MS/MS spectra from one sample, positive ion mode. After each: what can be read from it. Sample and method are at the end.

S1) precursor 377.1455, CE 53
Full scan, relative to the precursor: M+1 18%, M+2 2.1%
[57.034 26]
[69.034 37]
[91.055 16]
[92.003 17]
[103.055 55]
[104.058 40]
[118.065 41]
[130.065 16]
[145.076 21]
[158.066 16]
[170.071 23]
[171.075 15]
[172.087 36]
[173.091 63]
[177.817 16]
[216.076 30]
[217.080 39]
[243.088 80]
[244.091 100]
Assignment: Ion formula C17H21N4O6+; adduct and structure open. Likely class: Pteridines and derivatives. Confidence 0.99. Eluted at 4.9 min.
Peaks:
- 57.034 = C3H5O+
- 69.034 = C4H5O+
- 91.055 = C7H7+
- 103.055 = C8H7+
- 118.065 = C8H8N+
- 130.065 = C9H8N+
- 145.076 = C9H9N2+
- 170.071 = C10H8N3+
- 172.087 = C10H10N3+
- 216.076 = C11H10N3O2+

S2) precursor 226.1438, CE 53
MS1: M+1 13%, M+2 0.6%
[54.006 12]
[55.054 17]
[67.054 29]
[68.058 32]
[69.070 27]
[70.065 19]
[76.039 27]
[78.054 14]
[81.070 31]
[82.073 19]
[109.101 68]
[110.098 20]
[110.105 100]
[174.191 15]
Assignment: Ion formula probably C12H20NO3+. Confidence 0.66. Eluted at 4.9 min.
Peaks:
- 55.054 = C4H7+
- 67.054 = C5H7+
- 69.070 = C5H9+
- 70.065 = C4H8N+
- 76.039 = C2H6NO2+
- 78.054 = C2H8NO2+
- 81.070 = C6H9+
- 109.101 = C8H13+

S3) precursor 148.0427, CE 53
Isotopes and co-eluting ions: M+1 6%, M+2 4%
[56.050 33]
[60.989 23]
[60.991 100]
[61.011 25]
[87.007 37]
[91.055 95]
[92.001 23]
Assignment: Ion formula C5H10NO2S+; adduct and structure open. This scan alone may not settle the call. Some main peaks are unassigned, so the spectrum may be mixed. Eluted at 4.9 min.

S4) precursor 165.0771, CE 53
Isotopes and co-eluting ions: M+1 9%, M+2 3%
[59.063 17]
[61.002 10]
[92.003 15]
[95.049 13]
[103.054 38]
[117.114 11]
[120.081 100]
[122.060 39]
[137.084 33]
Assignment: Ion formula C7H9N4O+; adduct and structure open. This scan alone may not settle the call. Some main peaks are unassigned, so the spectrum may be mixed. Eluted at 5.0 min.

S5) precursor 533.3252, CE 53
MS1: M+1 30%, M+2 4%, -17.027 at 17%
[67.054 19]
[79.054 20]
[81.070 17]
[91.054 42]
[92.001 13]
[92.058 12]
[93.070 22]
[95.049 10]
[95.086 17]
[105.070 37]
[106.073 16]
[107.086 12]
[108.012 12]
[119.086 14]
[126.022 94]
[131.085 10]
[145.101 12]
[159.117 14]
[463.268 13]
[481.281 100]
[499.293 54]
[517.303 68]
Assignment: Ion formula probably C26H49N2O7S+. Confidence 0.71. Eluted at 5.1 min.
Peaks:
- 67.054 = C5H7+
- 79.054 = C6H7+
- 81.070 = C6H9+
- 91.054 = C7H7+
- 92.001 = C4N2O+•
- 93.070 = C7H9+
- 95.049 = C6H7O+
- 95.086 = C7H11+
- 105.070 = C8H9+
- 107.086 = C8H11+
- 108.012 = C2H6NO2S+
- 119.086 = C9H11+
- 126.022 = C2H8NO3S+
- 131.085 = C10H11+
- 145.101 = C11H13+
- 159.117 = C12H15+

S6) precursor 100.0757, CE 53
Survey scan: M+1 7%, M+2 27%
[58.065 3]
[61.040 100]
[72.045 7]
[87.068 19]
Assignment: Ion formula C5H10NO+; adduct and structure open. Some main peaks are unassigned, so the spectrum may be mixed. Eluted at 5.2 min.

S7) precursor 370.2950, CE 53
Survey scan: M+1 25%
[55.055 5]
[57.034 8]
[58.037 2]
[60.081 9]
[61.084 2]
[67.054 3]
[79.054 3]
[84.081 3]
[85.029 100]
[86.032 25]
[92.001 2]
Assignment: Ion C21H40NO4+, likely [M]+ of C21H40NO4; structure open. Likely class: Fatty Acyls. Confidence 0.85. Eluted at 5.4 min.
Peaks:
- 55.055 = C4H7+
- 57.034 = C3H5O+
- 60.081 = C3H10N+
- 85.029 = C4H5O2+

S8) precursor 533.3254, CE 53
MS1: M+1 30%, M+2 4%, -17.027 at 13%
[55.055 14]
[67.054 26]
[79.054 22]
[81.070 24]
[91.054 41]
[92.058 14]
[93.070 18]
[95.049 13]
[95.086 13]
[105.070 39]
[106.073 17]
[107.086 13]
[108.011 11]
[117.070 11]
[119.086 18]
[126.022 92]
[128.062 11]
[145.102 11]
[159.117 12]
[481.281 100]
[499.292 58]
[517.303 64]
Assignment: Ion formula probably C26H49N2O7S+. Confidence 0.71. Eluted at 5.5 min.
Peaks:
- 55.055 = C4H7+
- 67.054 = C5H7+
- 79.054 = C6H7+
- 81.070 = C6H9+
- 91.054 = C7H7+
- 93.070 = C7H9+
- 95.049 = C6H7O+
- 95.086 = C7H11+
- 105.070 = C8H9+
- 107.086 = C8H11+
- 108.011 = C2H6NO2S+
- 117.070 = C9H9+
- 119.086 = C9H11+
- 126.022 = C2H8NO3S+
- 128.062 = C10H8+•
- 145.102 = C11H13+
- 159.117 = C12H15+

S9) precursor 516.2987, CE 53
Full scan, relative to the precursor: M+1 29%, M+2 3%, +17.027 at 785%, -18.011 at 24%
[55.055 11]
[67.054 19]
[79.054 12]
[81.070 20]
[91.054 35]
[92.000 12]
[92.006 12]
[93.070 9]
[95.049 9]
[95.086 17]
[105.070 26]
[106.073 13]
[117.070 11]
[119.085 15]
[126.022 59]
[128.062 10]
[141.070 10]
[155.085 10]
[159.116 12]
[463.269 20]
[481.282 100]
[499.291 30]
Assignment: Ion formula C26H46NO7S+; adduct and structure open. Confidence 0.92. Eluted at 5.5 min.
Peaks:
- 55.055 = C4H7+
- 67.054 = C5H7+
- 79.054 = C6H7+
- 81.070 = C6H9+
- 91.054 = C7H7+
- 93.070 = C7H9+
- 95.049 = C6H7O+
- 95.086 = C7H11+
- 105.070 = C8H9+
- 117.070 = C9H9+
- 119.085 = C9H11+
- 126.022 = C2H8NO3S+
- 141.070 = C11H9+
- 155.085 = C12H11+

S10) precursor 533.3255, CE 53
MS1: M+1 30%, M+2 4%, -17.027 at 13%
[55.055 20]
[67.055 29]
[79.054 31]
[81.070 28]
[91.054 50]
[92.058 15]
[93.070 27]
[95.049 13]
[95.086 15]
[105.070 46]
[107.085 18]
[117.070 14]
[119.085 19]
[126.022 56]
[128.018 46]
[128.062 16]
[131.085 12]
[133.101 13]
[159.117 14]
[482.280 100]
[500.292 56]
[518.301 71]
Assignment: [M+NH4]+ of C26H45NO7S; a weak lead is Taurocholic acid, CC(CCC(=O)NCCS(=O)(=O)O)C1CCC2C3C(O)CC4CC(O)CCC4(C)C3CC(O)C12C or something close to it. Confidence 0.53. Eluted at 5.5 min.
Peaks:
- 55.055 = C4H7+
- 67.055 = C5H7+
- 79.054 = C6H7+
- 81.070 = C6H9+
- 91.054 = C7H7+
- 93.070 = C7H9+
- 95.049 = C6H7O+
- 95.086 = C7H11+
- 105.070 = C8H9+
- 107.085 = C8H11+
- 117.070 = C9H9+
- 119.085 = C9H11+
- 126.022 = C2H8NO3S+
- 128.062 = C10H8+•
- 131.085 = C10H11+
- 133.101 = C10H13+
- 159.117 = C12H15+
- 482.280 = C25H42N2O5S+•
- 500.292 = C25H44N2O6S+•
- 518.301 = C25H46N2O7S+•

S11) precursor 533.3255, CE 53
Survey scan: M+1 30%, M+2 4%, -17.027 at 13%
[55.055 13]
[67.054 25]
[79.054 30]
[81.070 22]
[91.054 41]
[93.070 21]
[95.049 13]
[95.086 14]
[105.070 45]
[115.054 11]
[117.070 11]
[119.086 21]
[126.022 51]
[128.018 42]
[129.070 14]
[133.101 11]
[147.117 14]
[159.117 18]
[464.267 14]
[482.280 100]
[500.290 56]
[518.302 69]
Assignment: Ion formula probably C26H49N2O7S+. Confidence 0.53. Eluted at 5.5 min.
Peaks:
- 55.055 = C4H7+
- 67.054 = C5H7+
- 79.054 = C6H7+
- 81.070 = C6H9+
- 91.054 = C7H7+
- 93.070 = C7H9+
- 95.049 = C6H7O+
- 95.086 = C7H11+
- 105.070 = C8H9+
- 115.054 = C9H7+
- 117.070 = C9H9+
- 119.086 = C9H11+
- 126.022 = C2H8NO3S+
- 129.070 = C10H9+
- 133.101 = C10H13+
- 147.117 = C11H15+
- 159.117 = C12H15+
- 518.302 = C25H46N2O7S+•

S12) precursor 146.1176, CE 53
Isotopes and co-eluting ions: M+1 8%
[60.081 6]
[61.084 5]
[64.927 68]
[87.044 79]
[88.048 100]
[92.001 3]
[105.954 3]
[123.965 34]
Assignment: Ion formula C7H16NO2+; adduct and structure open. Some main peaks are unassigned, so the spectrum may be mixed. Eluted at 5.6 min.

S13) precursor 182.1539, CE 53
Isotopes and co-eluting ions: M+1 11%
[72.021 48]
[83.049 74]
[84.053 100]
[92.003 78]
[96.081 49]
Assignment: Ion formula probably C11H20NO+. Some main peaks are unassigned, so the spectrum may be mixed. Eluted at 5.6 min.

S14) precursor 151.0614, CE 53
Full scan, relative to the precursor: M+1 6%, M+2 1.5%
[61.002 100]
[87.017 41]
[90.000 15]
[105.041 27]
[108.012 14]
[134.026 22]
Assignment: Ion formula C6H7N4O+; adduct and structure open. This scan alone may not settle the call. Some main peaks are unassigned, so the spectrum may be mixed. Eluted at 5.6 min.

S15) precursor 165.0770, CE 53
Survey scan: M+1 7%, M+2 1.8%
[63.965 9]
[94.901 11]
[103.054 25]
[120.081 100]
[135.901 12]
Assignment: Ion formula C7H9N4O+; adduct and structure open. This scan alone may not settle the call. Some main peaks are unassigned, so the spectrum may be mixed. Eluted at 5.7 min.

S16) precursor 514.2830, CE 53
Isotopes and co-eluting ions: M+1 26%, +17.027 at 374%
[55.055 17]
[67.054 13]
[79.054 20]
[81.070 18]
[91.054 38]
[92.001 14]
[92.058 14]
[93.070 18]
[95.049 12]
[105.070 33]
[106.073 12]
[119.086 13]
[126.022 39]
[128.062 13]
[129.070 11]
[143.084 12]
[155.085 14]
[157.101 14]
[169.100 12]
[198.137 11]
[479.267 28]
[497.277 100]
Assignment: Ion formula probably C26H44NO7S+. This scan alone may not settle the call. Confidence 0.75. Eluted at 5.8 min.
Peaks:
- 55.055 = C4H7+
- 67.054 = C5H7+
- 79.054 = C6H7+
- 81.070 = C6H9+
- 91.054 = C7H7+
- 93.070 = C7H9+
- 95.049 = C6H7O+
- 105.070 = C8H9+
- 119.086 = C9H11+
- 126.022 = C2H8NO3S+
- 128.062 = C10H8+•
- 129.070 = C10H9+
- 155.085 = C12H11+
- 157.101 = C12H13+
- 169.100 = C13H13+

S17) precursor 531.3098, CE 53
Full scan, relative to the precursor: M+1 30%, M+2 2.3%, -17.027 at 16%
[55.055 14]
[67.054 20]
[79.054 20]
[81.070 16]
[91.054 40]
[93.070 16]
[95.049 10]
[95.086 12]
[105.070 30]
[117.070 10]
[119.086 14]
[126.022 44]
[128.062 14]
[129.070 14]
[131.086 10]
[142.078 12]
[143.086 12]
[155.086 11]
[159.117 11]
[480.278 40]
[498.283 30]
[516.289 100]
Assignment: Ion formula probably C26H47N2O7S+. This ion alone may not settle the call. Confidence 0.73. Eluted at 5.9 min.
Peaks:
- 55.055 = C4H7+
- 67.054 = C5H7+
- 79.054 = C6H7+
- 81.070 = C6H9+
- 91.054 = C7H7+
- 93.070 = C7H9+
- 95.049 = C6H7O+
- 95.086 = C7H11+
- 105.070 = C8H9+
- 117.070 = C9H9+
- 119.086 = C9H11+
- 126.022 = C2H8NO3S+
- 128.062 = C10H8+•
- 129.070 = C10H9+
- 131.086 = C10H11+
- 142.078 = C11H10+•
- 143.086 = C11H11+
- 155.086 = C12H11+
- 159.117 = C12H15+

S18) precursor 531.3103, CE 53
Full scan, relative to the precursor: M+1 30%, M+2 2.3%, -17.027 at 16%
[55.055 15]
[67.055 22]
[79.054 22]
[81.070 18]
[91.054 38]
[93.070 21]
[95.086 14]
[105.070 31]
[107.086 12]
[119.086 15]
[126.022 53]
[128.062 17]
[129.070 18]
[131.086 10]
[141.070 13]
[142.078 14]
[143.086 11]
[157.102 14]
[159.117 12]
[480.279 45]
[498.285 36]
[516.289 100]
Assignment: Ion formula probably C26H47N2O7S+. This ion alone may not settle the call. Confidence 0.72. Eluted at 5.9 min.
Peaks:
- 55.055 = C4H7+
- 67.055 = C5H7+
- 79.054 = C6H7+
- 81.070 = C6H9+
- 91.054 = C7H7+
- 93.070 = C7H9+
- 95.086 = C7H11+
- 105.070 = C8H9+
- 107.086 = C8H11+
- 119.086 = C9H11+
- 126.022 = C2H8NO3S+
- 128.062 = C10H8+•
- 129.070 = C10H9+
- 131.086 = C10H11+
- 141.070 = C11H9+
- 142.078 = C11H10+•
- 143.086 = C11H11+
- 157.102 = C12H13+
- 159.117 = C12H15+

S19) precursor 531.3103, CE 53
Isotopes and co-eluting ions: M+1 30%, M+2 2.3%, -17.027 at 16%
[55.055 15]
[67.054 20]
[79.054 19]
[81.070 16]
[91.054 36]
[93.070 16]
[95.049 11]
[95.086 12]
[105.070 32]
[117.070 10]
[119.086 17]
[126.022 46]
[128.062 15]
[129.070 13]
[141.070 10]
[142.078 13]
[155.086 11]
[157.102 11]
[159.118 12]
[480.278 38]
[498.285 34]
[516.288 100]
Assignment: Ion formula probably C26H47N2O7S+. This ion alone may not settle the call. Confidence 0.72. Eluted at 5.9 min.
Peaks:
- 55.055 = C4H7+
- 67.054 = C5H7+
- 79.054 = C6H7+
- 81.070 = C6H9+
- 91.054 = C7H7+
- 93.070 = C7H9+
- 95.049 = C6H7O+
- 95.086 = C7H11+
- 105.070 = C8H9+
- 117.070 = C9H9+
- 119.086 = C9H11+
- 126.022 = C2H8NO3S+
- 128.062 = C10H8+•
- 129.070 = C10H9+
- 141.070 = C11H9+
- 142.078 = C11H10+•
- 155.086 = C12H11+
- 157.102 = C12H13+
- 159.118 = C12H15+
- 516.288 = C25H44N2O7S+•

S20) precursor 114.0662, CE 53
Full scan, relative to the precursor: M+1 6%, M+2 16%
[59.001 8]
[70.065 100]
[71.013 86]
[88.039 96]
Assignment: Ion formula C4H8N3O+; adduct and structure open. This scan alone may not settle the call. Some main peaks are unassigned, so the spectrum may be mixed. Eluted at 5.9 min.

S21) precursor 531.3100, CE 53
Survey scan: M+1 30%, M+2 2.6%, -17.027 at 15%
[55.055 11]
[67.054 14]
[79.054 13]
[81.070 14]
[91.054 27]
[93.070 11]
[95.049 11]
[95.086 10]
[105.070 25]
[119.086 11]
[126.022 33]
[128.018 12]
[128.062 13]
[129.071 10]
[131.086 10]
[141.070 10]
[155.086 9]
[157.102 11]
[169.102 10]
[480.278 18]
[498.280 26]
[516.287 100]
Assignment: Ion formula probably C26H47N2O7S+. This ion alone may not settle the call. Confidence 0.69. Eluted at 5.9 min.
Peaks:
- 55.055 = C4H7+
- 67.054 = C5H7+
- 79.054 = C6H7+
- 81.070 = C6H9+
- 91.054 = C7H7+
- 93.070 = C7H9+
- 95.049 = C6H7O+
- 95.086 = C7H11+
- 105.070 = C8H9+
- 119.086 = C9H11+
- 126.022 = C2H8NO3S+
- 128.018 = CH6NO6+
- 128.062 = C10H8+•
- 129.071 = C10H9+
- 131.086 = C10H11+
- 141.070 = C11H9+
- 155.086 = C12H11+
- 157.102 = C12H13+
- 169.102 = C13H13+
- 516.287 = C25H44N2O7S+•

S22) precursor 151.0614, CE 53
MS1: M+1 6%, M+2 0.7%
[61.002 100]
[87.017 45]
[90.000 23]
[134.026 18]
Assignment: Ion formula C6H7N4O+; adduct and structure open. This scan alone may not settle the call. Some main peaks are unassigned, so the spectrum may be mixed. Eluted at 6.0 min.

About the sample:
MS platform: Thermo Q Exactive Orbitrap
Preparation in this study: Duodenal content extracted with acetone/acetonitrile/methanol with amino acid internal standards; HILIC (ZIC-HILIC) LC-MS/MS on Q Exactive Orbitrap, polarity switching, data-dependent MS2; QC-based normalization.
Run type: pooled QC
This injection: material: Duodenum; sample source: Quality Control; chromatography: HILIC; Merck SeQuant ZIC-HILIC (150 x 2.1 mm, 5 µm); treatment group: Quality Control
Study: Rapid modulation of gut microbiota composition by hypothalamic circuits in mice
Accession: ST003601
